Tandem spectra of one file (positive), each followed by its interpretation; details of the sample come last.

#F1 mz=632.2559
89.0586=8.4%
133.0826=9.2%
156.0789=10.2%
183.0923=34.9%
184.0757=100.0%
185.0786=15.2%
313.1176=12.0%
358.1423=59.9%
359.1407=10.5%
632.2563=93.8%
Formula: undetermined. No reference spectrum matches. Eluted at 3.8 min.

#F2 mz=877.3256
140.1066=60.3% = C8H14NO+
141.1100=5.9%
373.1523=12.3%
391.1632=100.0%
392.1669=19.6%
393.1604=30.0%
421.1558=6.3%
439.1664=79.0%
440.1697=16.4%
441.1628=23.4%
Best ion formula, uncertain: C36H63Cl2N4O12S2+. Eluted at 3.8 min.

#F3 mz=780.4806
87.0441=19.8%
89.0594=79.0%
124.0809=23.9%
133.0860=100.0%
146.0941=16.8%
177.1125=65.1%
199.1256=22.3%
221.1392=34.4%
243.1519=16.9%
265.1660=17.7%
By mass alone: 89.0594 C4H9O2+, 87.0441 C4H7O2+. Formula: undetermined. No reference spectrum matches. Eluted at 4.5 min.

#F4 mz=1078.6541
87.0438=18.9% = C4H7O2+
89.0593=57.2% = C4H9O2+
124.0809=12.7%
131.0701=10.7% = C6H11O3+
133.0860=100.0%
146.0937=10.7%
177.1125=51.4%
221.1389=18.7%
1076.9821=9.9%
1078.6542=28.2% = precursor
Best ion formula, uncertain: C47H100NO25+. Eluted at 4.5 min.

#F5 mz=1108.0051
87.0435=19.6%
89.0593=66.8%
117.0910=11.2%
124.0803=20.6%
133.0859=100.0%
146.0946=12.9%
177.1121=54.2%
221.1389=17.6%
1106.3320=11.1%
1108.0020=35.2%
By mass alone: 117.0910 C6H13O2+, 89.0593 C4H9O2+, 87.0435 C4H7O2+. Formula: undetermined. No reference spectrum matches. Eluted at 4.5 min.

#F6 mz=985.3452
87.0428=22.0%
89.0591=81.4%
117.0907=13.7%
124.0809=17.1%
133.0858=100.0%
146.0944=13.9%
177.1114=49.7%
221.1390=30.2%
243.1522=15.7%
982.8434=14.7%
By mass alone: 117.0907 C6H13O2+, 89.0591 C4H9O2+. Formula: undetermined. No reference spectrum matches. Eluted at 4.6 min.

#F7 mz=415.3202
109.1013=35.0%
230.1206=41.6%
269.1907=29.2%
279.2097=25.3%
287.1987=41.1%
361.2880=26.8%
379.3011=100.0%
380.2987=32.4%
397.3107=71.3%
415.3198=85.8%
Ion formula C27H43O3+; adduct and structure open. Eluted at 4.7 min.

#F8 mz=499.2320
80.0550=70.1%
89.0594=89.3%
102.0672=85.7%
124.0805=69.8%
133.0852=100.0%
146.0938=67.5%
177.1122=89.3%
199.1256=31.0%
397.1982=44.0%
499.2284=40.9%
Best ion formula, uncertain: C28H35O8+. This scan alone may not settle the call. Eluted at 4.7 min.

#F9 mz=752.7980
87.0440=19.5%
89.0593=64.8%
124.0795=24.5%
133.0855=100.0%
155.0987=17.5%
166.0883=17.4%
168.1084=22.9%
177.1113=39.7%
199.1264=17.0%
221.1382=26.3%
By mass alone: 89.0593 C4H9O2+, 87.0440 C4H7O2+. Formula: undetermined. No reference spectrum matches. Eluted at 4.7 min.

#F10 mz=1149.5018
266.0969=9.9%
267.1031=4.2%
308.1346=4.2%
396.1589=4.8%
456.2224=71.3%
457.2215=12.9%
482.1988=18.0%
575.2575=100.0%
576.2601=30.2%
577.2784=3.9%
Best ion formula, uncertain: C66H71F2N4O12+. This scan alone may not settle the call. Much of the strong signal is not assigned to this ion. Eluted at 4.7 min.

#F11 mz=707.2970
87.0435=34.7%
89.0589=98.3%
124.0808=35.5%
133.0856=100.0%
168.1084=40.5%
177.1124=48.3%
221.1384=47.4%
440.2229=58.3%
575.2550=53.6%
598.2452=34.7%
Mass differences fit C5H8O4 to 575.2550. By mass alone: 89.0589 C4H9O2+, 87.0435 C4H7O2+. Formula: undetermined. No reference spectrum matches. Eluted at 4.8 min.

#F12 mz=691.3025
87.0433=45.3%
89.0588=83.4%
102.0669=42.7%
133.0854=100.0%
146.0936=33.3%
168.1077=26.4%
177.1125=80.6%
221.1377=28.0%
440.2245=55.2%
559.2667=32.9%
By mass alone: 89.0588 C4H9O2+, 87.0433 C4H7O2+. Formula: undetermined. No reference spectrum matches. Eluted at 4.9 min.

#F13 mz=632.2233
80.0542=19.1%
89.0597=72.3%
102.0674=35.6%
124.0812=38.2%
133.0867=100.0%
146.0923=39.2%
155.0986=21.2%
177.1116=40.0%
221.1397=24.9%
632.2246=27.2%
By mass alone: 146.0923 C5H12N3O2+, 89.0597 C4H9O2+. Formula: undetermined. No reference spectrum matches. Eluted at 4.9 min.

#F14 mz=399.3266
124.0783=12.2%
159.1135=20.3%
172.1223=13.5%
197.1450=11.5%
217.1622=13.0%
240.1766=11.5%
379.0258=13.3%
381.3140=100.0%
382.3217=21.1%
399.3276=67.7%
Formula candidates: C27H43O2+ 0.37. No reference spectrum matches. Eluted at 4.9 min.

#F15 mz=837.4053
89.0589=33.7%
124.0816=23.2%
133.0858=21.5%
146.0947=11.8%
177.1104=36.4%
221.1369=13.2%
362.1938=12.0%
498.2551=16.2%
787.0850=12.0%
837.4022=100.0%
By mass alone: 89.0589 C4H9O2+. Formula: undetermined. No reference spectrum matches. Eluted at 5.1 min.

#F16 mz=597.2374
89.0591=5.4%
133.0861=9.2%
177.1123=3.8%
440.2219=3.7%
453.1308=4.8%
471.1348=3.8%
488.1865=10.2%
489.1872=4.6%
527.1684=3.5% = C29H27FNNaO6+•
597.2373=100.0% = precursor
C33H35FN2NaO6+; most likely C33H35FN2O6 as [M+Na]+. No structure assigned. Another ion of the same compound would help confirm this. Eluted at 5.3 min.

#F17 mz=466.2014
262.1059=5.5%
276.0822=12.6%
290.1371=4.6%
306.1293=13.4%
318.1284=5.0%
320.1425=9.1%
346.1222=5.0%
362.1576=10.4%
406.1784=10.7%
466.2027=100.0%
Mass differences fit C2H4O2 to 406.1784, C6H10O4 to 320.1425. Formula: undetermined. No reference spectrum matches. Eluted at 5.3 min.

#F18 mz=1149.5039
250.0987=7.9%
292.1529=8.2% = C16H22NO4+
422.2156=7.4%
440.2238=66.6%
441.2254=28.9%
466.2033=37.6%
467.2077=14.5%
575.2546=100.0%
576.2560=37.0%
577.2531=7.9%
Best ion formula, uncertain: C66H71F2N4O12+. Eluted at 5.3 min.

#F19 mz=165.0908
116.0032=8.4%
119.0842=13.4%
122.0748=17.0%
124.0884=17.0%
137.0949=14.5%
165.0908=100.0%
C10H13O2+; most likely C10H12O2 as [M+H]+. No structure assigned. Eluted at 5.3 min.

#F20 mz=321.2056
80.0509=3.9%
121.0660=5.8%
164.0833=4.1%
165.0907=100.0% = C10H13O2+ loss of C9H16O2
166.0951=14.4%
177.0954=4.4%
303.1966=4.2%
319.3036=5.2%
321.2062=4.4% = precursor
[M+H]+ of C19H28O4; best candidate, uncertain: 5'-Carboxy-alpha-chromanol, Cc1c(C)c2c(c(C)c1O)CCC(C)(CCCC(C)C(=O)O)O2. Eluted at 5.3 min.
Chance of each structure for C19H28O4 [M+H]+: 63% 5'-Carboxy-alpha-chromanol, Cc1c(C)c2c(c(C)c1O)CCC(C)(CCCC(C)C(=O)O)O2 | 6% Cc1c(C)c2c(c(C)c1O)CCC(C)(CCC(=O)OC(C)C)O2 | 31% something else

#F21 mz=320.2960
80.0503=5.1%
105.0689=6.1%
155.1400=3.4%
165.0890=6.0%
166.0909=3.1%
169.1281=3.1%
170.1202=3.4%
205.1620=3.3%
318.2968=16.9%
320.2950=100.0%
By mass alone: 105.0689 C8H9+. Formula: undetermined. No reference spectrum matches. Eluted at 5.3 min.

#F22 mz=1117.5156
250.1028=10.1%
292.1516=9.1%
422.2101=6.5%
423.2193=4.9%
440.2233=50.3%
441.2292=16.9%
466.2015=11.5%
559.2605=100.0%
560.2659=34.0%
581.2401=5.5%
Ion formula C66H71F2N4O10+; adduct and structure open. Another ion of the same compound would help confirm this. Much of the strong signal is not assigned to this ion. Eluted at 5.4 min.

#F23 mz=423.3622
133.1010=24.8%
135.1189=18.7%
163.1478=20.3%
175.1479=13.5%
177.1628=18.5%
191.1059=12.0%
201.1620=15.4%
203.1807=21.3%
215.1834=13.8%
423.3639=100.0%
By mass alone: 163.1478 C12H19+. Formula: undetermined. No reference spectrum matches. Eluted at 5.6 min.

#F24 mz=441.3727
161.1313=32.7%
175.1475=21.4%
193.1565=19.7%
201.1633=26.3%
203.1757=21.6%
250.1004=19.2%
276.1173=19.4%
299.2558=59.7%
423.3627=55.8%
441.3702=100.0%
Best ion formula, uncertain: C30H49O2+. Eluted at 5.6 min.

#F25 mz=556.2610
250.1036=58.2%
276.1200=50.5%
292.1500=20.8% = C20H19FN+
422.2078=31.8% = C24H28N3O4+ loss of C9H7F
437.2246=41.3%
438.2170=27.1%
448.1931=61.2% = C30H25FN2O+•
449.1942=22.4%
463.2024=100.0%
464.2073=26.5%
C33H35FN3O4+; most likely C33H34FN3O4 as [M+H]+. No structure assigned. Eluted at 5.6 min.
Chance of each structure: 17% CC(C)c1c(C(=O)Nc2ccccc2)c(-c2ccccc2)c(-c2ccc(F)cc2)n1CCC(O)CC(O)CC(=O)NO as [M+H-H2O]+ | 11% CC(C)c1c(C(=O)Nc2ccccc2)c(-c2ccccc2)c(-c2ccc(F)cc2)n1CCC(=O)CC(O)CC(N)=O as [M+H]+ (in silico) | 72% something else

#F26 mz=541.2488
250.1033=40.6%
276.1194=25.4%
277.1223=12.2%
292.1505=19.3%
380.1667=18.2% = C26H21FN2+•
422.2117=72.3%
423.2174=20.5%
448.1909=100.0%
449.1945=29.2%
541.2500=89.9% = precursor
[M+H]+ of C33H33FN2O4, probably atorvastatin lactone, CC(C)c1c(C(=O)Nc2ccccc2)c(-c2ccccc2)c(-c2ccc(F)cc2)n1CCC1CC(O)CC(=O)O1. Eluted at 5.7 min.
Chance of each structure for C33H33FN2O4 [M+H]+: 75% atorvastatin lactone, CC(C)c1c(C(=O)Nc2ccccc2)c(-c2ccccc2)c(-c2ccc(F)cc2)n1CCC1CC(O)CC(=O)O1 | 9% CC(C)c1c(C(=O)Nc2ccccc2)c(-c2ccccc2)c(-c2ccc(F)cc2)n1CCC(O)CC=CC(=O)O | 16% something else

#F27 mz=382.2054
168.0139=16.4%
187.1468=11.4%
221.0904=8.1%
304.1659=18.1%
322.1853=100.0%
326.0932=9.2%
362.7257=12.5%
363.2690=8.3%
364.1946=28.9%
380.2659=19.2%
Mass differences fit H2O to 364.1946. Formula candidates: C16H32NO9+ 0.65. Under C16H32NO9+: assigned ions: 364.1946 C16H30NO8+, 322.1853 C14H28NO7+, 187.1468 C14H19+, 168.0139 C3H6NO7+. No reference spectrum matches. Eluted at 5.7 min.

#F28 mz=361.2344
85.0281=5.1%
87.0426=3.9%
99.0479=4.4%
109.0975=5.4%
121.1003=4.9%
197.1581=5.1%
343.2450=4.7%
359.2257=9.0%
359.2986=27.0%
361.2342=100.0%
By mass alone: 121.1003 C9H13+, 85.0281 C4H5O2+. Formula: undetermined. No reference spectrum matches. Eluted at 5.8 min.

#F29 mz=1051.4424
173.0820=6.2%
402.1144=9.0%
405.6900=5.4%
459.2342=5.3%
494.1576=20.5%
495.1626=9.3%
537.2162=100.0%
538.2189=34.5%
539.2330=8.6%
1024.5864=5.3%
Best ion formula, uncertain: C62H62F2N4NaO8+. Another ion of the same compound would help confirm this. Much of the strong signal is not assigned to this ion. Eluted at 5.9 min.

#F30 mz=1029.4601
155.0685=15.4% = C6H9N3O2+•
318.0894=16.0%
380.2047=82.0%
406.1855=22.4%
407.1902=17.0%
513.2202=17.0%
515.2286=100.0%
516.2358=22.1%
583.2689=15.7%
796.3818=21.5%
C62H63F2N4O8+; most likely C31H31FN2O4 as [2M+H]+. No structure assigned. Another ion of the same compound would help confirm this. Eluted at 5.9 min.

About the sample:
Organism or sample type: Homo sapiens
Acquired on: maXis impact HD
Study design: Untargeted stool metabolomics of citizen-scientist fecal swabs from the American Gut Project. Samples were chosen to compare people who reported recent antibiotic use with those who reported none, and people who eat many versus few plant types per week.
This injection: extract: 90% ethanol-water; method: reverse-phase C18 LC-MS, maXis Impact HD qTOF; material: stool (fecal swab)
Dataset: American Gut Phase 1 - Metabolomics
